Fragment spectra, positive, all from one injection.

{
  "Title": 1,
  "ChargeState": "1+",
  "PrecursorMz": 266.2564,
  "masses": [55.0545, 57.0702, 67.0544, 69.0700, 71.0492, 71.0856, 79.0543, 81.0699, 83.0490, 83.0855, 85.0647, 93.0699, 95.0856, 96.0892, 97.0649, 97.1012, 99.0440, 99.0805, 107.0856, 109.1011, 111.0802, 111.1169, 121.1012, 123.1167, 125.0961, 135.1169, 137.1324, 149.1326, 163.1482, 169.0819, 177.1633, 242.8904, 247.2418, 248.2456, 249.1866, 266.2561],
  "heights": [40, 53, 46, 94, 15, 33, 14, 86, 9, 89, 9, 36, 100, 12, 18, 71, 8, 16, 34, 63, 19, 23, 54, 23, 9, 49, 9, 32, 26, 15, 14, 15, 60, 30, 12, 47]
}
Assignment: Ion C18H33O+, likely [M+H-H2O]+ of C18H34O2; structure open. What was isolated is the M+1 isotope of that ion. (p = 0.71). Retention 2.1 min.

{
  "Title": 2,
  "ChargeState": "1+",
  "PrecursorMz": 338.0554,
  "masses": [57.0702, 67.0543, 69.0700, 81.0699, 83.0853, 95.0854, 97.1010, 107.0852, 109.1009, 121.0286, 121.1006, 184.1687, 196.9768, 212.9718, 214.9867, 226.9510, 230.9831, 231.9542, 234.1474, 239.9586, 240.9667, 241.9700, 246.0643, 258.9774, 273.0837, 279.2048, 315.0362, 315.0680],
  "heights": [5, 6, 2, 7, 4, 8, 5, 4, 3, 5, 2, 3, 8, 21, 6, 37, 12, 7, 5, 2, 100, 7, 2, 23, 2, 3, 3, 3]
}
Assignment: Reads as inorganic or metal-containing ion. (p = 0.80). Retention 2.4 min.

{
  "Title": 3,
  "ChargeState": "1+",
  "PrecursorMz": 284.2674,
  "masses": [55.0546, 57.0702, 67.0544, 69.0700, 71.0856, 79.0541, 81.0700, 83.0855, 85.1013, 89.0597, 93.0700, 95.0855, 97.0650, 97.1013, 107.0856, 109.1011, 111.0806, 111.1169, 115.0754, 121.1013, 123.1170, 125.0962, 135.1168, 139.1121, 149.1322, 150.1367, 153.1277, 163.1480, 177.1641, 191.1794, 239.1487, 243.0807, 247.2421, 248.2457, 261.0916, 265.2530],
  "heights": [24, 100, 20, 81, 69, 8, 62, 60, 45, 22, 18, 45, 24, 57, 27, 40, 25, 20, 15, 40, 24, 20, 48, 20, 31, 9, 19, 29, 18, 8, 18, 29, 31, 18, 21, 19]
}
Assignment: Losses from the precursor: 2 H2O to 248.2457. Small ions: 83.0855 C6H11+, 81.0700 C6H9+, 79.0541 C6H7+, 71.0856 C5H11+, 69.0700 C5H9+, 67.0544 C5H7+, 57.0702 C4H9+, 55.0546 C4H7+. Formula: undetermined. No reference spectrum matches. Retention 3.1 min.

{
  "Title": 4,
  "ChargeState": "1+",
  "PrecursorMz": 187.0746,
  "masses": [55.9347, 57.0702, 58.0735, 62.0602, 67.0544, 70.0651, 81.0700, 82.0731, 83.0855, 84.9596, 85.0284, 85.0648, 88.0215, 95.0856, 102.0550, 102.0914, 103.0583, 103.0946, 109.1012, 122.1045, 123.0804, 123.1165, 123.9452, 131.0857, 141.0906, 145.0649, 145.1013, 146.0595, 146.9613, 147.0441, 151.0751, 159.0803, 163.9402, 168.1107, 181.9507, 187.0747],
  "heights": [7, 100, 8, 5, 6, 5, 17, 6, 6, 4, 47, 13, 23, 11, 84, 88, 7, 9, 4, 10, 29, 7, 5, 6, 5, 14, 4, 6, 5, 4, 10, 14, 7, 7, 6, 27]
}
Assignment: Tentative composition C12H11O2+. Retention 3.2 min.

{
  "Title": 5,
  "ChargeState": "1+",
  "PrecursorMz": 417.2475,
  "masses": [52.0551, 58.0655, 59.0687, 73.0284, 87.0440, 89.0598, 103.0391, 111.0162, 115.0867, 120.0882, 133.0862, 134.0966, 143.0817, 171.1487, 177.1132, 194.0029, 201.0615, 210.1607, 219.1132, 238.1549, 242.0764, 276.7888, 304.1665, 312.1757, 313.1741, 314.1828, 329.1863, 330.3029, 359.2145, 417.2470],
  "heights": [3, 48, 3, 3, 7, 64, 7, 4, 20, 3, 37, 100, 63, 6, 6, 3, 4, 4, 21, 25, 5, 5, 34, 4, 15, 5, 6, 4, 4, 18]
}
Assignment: Small ions: 143.0817 C6H11N2O2+, 134.0966 C9H12N+, 133.0862 C6H13O3+, 115.0867 C5H11N2O+, 103.0391 C4H7O3+, 89.0598 C4H9O2+, 87.0440 C4H7O2+, 58.0655 C3H8N+. Formula: undetermined. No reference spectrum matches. Retention 3.6 min.

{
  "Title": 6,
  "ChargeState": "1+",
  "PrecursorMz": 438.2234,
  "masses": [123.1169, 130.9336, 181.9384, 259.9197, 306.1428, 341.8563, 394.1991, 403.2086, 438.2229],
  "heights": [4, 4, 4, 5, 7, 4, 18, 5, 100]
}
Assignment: Tentative composition C24H33NNaO5+. A better scan would help confirm this. Retention 4.9 min.

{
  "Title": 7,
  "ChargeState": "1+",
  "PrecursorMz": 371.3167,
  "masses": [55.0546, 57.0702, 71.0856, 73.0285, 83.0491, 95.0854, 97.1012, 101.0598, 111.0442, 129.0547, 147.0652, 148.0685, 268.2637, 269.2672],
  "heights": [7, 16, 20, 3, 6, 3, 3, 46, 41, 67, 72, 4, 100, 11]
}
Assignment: Likely Di(2-ethylhexyl) adipate, CCCCC(CC)COC(=O)CCCCC(=O)OCC(CC)CCCC (C22H42O4, [M+H]+). Likely class: Fatty Acyls. (p = 0.84). Retention 5.8 min.
Ranked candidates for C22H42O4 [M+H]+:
  Di(2-ethylhexyl) adipate, CCCCC(CC)COC(=O)CCCCC(=O)OCC(CC)CCCC, p=84%
  Dioctyl adipate, CCCCCCCCOC(=O)CCCCC(=O)OCCCCCCCC, p=5%
  not listed, p=11%
Peak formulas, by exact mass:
  55.0546: C4H7+
  57.0702: C4H9+
  71.0856: C5H11+
  83.0491: C5H7O+
  101.0598: C5H9O2+
  111.0442: C6H7O2+
  129.0547: C6H9O3+
  147.0652: C6H11O4+

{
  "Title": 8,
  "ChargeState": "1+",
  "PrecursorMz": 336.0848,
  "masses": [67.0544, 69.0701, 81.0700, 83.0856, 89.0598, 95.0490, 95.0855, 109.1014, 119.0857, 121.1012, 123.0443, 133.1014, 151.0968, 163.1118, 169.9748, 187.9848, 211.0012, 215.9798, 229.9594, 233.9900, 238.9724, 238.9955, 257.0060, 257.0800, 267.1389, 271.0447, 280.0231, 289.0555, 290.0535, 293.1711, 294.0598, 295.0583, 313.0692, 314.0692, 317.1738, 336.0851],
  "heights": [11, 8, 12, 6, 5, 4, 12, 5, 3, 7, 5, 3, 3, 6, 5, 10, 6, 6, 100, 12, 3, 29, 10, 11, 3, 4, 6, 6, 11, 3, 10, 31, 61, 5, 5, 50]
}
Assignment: Small ions: 123.0443 C7H7O2+, 121.1012 C9H13+, 95.0855 C7H11+, 83.0856 C6H11+, 81.0700 C6H9+, 69.0701 C5H9+, 67.0544 C5H7+. Formula: undetermined. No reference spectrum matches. Retention 7.4 min.

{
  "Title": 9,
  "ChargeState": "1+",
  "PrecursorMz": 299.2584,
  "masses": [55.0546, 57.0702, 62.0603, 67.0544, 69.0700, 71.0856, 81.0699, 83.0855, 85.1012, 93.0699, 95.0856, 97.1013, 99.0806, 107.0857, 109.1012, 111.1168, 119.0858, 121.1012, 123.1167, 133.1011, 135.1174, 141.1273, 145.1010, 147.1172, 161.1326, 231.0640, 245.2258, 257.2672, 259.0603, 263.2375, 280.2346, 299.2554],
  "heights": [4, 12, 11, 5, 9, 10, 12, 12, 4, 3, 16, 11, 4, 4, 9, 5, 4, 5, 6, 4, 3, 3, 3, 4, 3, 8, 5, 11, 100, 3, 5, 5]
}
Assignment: Ion formula C18H35O3+; adduct and structure open. Some main peaks are unassigned, so the spectrum may be mixed. Retention 8.4 min.

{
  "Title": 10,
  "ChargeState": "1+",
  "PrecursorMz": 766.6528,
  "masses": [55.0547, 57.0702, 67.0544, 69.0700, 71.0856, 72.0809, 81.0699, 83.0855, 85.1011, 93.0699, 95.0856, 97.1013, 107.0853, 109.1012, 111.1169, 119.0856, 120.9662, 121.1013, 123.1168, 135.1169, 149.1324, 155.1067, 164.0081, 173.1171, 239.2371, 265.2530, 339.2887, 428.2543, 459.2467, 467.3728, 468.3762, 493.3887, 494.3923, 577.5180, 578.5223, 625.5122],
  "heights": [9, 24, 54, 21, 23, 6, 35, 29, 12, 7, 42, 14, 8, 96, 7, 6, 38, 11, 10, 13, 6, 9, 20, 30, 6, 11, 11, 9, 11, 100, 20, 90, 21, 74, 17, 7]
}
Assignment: Tentative composition C46H88NO7+. Retention 9.6 min.
Peak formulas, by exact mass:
  55.0547: C4H7+
  57.0702: C4H9+
  67.0544: C5H7+
  69.0700: C5H9+
  71.0856: C5H11+
  81.0699: C6H9+
  83.0855: C6H11+
  85.1011: C6H13+
  93.0699: C7H9+
  95.0856: C7H11+
  97.1013: C7H13+
  107.0853: C8H11+
  109.1012: C8H13+
  111.1169: C8H15+
  119.0856: C9H11+
  121.1013: C9H13+
  123.1168: C9H15+
  135.1169: C10H15+
  149.1324: C11H17+
  155.1067: C9H15O2+
  173.1171: C9H17O3+
  239.2371: C16H31O+
  265.2530: C18H33O+
  339.2887: C21H39O3+
  467.3728: C28H51O5+
  493.3887: C30H53O5+
  577.5180: C37H69O4+ (C9H19NO3 lost)

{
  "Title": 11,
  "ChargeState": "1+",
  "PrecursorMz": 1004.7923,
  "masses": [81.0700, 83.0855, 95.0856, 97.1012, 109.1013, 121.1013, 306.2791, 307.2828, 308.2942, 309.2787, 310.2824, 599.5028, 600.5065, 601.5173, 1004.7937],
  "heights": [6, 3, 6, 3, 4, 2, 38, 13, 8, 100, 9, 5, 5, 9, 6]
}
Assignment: Tentative composition C56H110NO13+. (p = 0.76). Retention 9.8 min.
Peak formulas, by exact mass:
  81.0700: C6H9+
  95.0856: C7H11+
  306.2791: C20H36NO+
  308.2942: C20H38NO+
  309.2787: C20H37O2+
  1004.7937: C56H110NO13+ (precursor)

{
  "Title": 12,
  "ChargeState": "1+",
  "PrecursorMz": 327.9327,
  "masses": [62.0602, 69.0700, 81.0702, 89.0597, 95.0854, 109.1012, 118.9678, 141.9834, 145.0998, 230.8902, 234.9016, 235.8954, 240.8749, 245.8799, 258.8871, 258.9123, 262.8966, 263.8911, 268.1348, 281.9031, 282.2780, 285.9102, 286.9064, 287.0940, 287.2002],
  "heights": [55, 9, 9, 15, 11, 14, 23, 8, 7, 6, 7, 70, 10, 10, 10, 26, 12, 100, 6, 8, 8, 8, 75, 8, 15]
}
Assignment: Reads as inorganic or metal-containing ion. (p = 0.80). Retention 11.5 min.

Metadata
Instrument: Q Exactive
Study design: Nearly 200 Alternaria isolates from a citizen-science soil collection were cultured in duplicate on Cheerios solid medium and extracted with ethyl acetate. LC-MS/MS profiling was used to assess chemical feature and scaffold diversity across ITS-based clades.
Sample: run type: blank; method: C18 reverse phase, positive ESI, Q Exactive
Data set: Chemical and Genetic Fungal Diversity
MassIVE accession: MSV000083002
